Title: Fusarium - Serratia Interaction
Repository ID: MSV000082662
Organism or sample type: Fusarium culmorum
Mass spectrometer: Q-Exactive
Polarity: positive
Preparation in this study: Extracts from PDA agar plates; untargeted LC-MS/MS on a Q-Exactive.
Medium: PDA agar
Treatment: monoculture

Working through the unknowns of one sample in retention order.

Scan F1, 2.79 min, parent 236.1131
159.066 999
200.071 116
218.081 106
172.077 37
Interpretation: Likely triacetin, CC(=O)OCC(COC(C)=O)OC(C)=O or a close isomer (C9H14O6, [M+NH4]+).
Chance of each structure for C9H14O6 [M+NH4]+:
triacetin, CC(=O)OCC(COC(C)=O)OC(C)=O: 0.45
not listed: 0.55
Annotated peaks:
m/z 159.066 C7H11O4+ (C2H7NO2 lost)

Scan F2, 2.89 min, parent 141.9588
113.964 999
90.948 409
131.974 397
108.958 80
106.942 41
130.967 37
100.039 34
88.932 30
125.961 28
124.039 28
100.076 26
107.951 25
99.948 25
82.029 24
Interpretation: Reads as inorganic or metal-containing ion.

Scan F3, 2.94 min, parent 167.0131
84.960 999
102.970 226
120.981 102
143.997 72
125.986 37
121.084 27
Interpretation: Reads as inorganic or metal-containing ion.

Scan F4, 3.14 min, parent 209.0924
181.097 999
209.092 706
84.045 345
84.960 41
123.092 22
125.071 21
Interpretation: [M+H-H2O]+ of C10H14N2O4; a weak lead is Cyclo(Pro-Glu), O=C(O)CCC1NC(=O)C2CCCN2C1=O or something close to it. Class: Carboxylic acids and derivatives.
Chance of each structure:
Cyclo(Pro-Glu), O=C(O)CCC1NC(=O)C2CCCN2C1=O as [M+H-H2O]+: 0.51
1,7-diazatricyclo[7.3.0.03,7]dodecane-2,6,8-trione, O=C1C2CCC(=O)N2C(=O)C2CCCN12 as [M+H]+: 0.05
not listed: 0.44
Annotated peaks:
m/z 209.092 precursor
m/z 181.097 C9H13N2O2+ (CO lost)
m/z 84.045 C4H6NO+ (C6H7NO2 lost)

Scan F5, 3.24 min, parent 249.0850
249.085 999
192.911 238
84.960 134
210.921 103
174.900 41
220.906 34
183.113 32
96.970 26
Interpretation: The ion is C10H14N2NaO4+. This ion alone may not settle the call.

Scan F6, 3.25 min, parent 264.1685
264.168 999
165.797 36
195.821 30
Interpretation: The ion is C12H23N3NaO2+. This ion alone may not settle the call.

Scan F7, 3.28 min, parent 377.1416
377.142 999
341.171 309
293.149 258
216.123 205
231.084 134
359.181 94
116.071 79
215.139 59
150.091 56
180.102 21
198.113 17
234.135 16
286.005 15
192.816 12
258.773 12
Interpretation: Mass differences fit C6H10O4 to 231.084. By mass alone: 116.071 C5H10NO2+.

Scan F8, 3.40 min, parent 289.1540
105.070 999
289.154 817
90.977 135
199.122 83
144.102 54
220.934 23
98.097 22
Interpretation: By mass alone: 144.102 C7H14NO2+, 105.070 C8H9+. Formula candidates: C16H21N2O3+ (score 0.42, explains 64%); C12H27NaO4P+ (score 0.10, explains 51%).

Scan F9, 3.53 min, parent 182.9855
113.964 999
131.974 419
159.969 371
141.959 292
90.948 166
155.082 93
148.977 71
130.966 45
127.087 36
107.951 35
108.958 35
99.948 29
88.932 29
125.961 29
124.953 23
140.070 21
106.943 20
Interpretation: Reads as iron adduct ion (FeC5H7N2O2+).

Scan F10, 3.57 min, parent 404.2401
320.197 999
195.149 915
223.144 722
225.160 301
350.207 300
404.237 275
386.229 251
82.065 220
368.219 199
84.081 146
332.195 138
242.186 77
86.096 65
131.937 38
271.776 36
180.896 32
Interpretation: C18H34N3O7+; most likely C18H33N3O7 as [M+H]+. No structure assigned. Class: Carboxylic acids and derivatives.
Annotated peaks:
m/z 404.237 precursor
m/z 386.229 C18H32N3O6+ (H2O lost)
m/z 368.219 C18H30N3O5+ (2 H2O lost)
m/z 350.207 C18H28N3O4+ (3 H2O lost)
m/z 332.195 C18H26N3O3+ (H8O4 lost)
m/z 320.197 C17H26N3O3+ (CH8O4 lost)
m/z 242.186 C12H24N3O2+ (C6H10O5 lost)
m/z 225.160 C12H21N2O2+ (C6H13NO5 lost)
m/z 223.144 C12H19N2O2+ (C6H15NO5 lost)
m/z 195.149 C11H19N2O+
m/z 86.096 C5H12N+
m/z 84.081 C5H10N+
m/z 82.065 C5H8N+

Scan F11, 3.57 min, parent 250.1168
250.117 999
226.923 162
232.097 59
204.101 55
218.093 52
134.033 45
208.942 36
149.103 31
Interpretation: The ion is C10H17N3NaO3+. This ion alone may not settle the call.

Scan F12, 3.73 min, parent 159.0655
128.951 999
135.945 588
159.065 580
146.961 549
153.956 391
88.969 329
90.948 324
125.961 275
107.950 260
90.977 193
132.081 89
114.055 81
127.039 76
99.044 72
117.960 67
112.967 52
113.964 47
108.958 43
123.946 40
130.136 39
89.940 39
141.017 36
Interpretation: Reads as inorganic or metal-containing ion.

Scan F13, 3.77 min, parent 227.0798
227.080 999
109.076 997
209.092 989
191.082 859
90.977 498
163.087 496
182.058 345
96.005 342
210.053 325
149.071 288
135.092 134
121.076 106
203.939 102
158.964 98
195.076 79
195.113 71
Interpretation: [M+Na]+ of C11H12N2O2; a weak lead is Tryptophan, NC(Cc1c[nH]c2ccccc12)C(=O)O or something close to it. Class: Indoles and derivatives.
Chance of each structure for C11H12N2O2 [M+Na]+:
Tryptophan, NC(Cc1c[nH]c2ccccc12)C(=O)O: 0.46
Isotryptophan, NC(Cc1cc2ccccc2[nH]1)C(=O)O: 0.04
not listed: 0.50
Annotated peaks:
m/z 227.080 precursor
m/z 210.053 C11H9NNaO2+ (NH3 lost)
m/z 191.082 C10H11N2O2+ (CHNa lost)
m/z 182.058 C10H9NNaO+ (CH3NO lost)
m/z 163.087 C9H11N2O+ (C2HNaO lost)
m/z 149.071 C8H9N2O+ (C3H3NaO lost)
m/z 135.092 C8H11N2+ (C3HNaO2 lost)
m/z 121.076 C7H9N2+ (C4H3NaO2 lost)
m/z 109.076 C6H9N2+ (C5H3NaO2 lost)
m/z 96.005 C2H3NNaO2+ (C9H9N lost)

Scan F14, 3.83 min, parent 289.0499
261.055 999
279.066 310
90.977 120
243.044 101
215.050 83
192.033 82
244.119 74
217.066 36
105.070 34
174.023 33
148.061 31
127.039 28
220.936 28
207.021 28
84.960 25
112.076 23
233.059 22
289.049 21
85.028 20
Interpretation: Mass differences fit CO to 261.055, CH2O2 to 243.044.

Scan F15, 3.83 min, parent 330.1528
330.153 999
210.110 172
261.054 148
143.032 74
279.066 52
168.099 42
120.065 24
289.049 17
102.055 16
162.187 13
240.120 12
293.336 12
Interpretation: C13H25NNaO7+; most likely C13H25NO7 as [M+Na]+. No structure assigned. A better scan would help confirm this.
Annotated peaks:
m/z 330.153 precursor
m/z 240.120 C10H19NNaO4+ (C3H6O3 lost)
m/z 210.110 C9H17NNaO3+ (C4H8O4 lost)
m/z 168.099 C7H15NNaO2+ (C6H10O5 lost)
m/z 143.032 C4H8NaO4+ (C9H17NO3 lost)
m/z 120.065 C4H10NO3+
m/z 102.055 C4H8NO2+

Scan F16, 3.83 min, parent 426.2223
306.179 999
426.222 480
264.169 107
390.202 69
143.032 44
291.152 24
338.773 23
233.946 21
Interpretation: C18H33N3NaO7+; most likely C18H33N3O7 as [M+Na]+. No structure assigned. Class: Carboxylic acids and derivatives. This ion alone may not settle the call.
Annotated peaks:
m/z 426.222 precursor
m/z 306.179 C14H25N3NaO3+ (C4H8O4 lost)
m/z 264.169 C12H23N3NaO2+ (C6H10O5 lost)
m/z 143.032 C4H8NaO4+

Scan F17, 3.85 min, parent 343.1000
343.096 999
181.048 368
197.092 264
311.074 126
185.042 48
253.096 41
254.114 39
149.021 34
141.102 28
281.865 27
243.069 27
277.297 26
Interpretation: Mass differences fit CH4O to 311.074, C6H10O5 to 181.048. By mass alone: 141.102 C7H13N2O+.

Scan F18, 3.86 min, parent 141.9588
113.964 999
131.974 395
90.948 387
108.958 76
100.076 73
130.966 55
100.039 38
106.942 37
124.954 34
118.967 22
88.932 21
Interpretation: Reads as inorganic or metal-containing ion.

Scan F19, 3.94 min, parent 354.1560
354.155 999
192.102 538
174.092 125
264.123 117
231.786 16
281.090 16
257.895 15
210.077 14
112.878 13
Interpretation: C17H24NO7+; most likely C17H23NO7 as [M+H]+. No structure assigned.
Annotated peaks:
m/z 354.155 precursor
m/z 264.123 C14H18NO4+ (C3H6O3 lost)
m/z 192.102 C11H14NO2+ (C6H10O5 lost)

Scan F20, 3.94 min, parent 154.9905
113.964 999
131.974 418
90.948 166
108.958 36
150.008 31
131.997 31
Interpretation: Reads as inorganic or metal-containing ion.

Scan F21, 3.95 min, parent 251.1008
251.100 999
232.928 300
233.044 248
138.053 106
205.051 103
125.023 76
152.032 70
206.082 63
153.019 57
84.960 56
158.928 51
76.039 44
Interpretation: The ion is C10H16N2NaO4+. A better scan would help confirm this.

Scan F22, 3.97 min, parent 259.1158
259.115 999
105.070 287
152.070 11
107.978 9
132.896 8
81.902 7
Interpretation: Ion formula probably C16H19OS+. A better scan would help confirm this.
Chance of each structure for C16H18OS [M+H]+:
1-methyl-4-[(4-methylphenyl)methylsulfinylmethyl]benzene, Cc1ccc(CS(=O)Cc2ccc(C)cc2)cc1: 0.09
1-methyl-3-[(3-methylphenyl)methylsulfinylmethyl]benzene, Cc1cccc(CS(=O)Cc2cccc(C)c2)c1: 0.04
not listed: 0.87
Annotated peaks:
m/z 259.115 precursor
m/z 105.070 C8H9+ (C8H10OS lost)
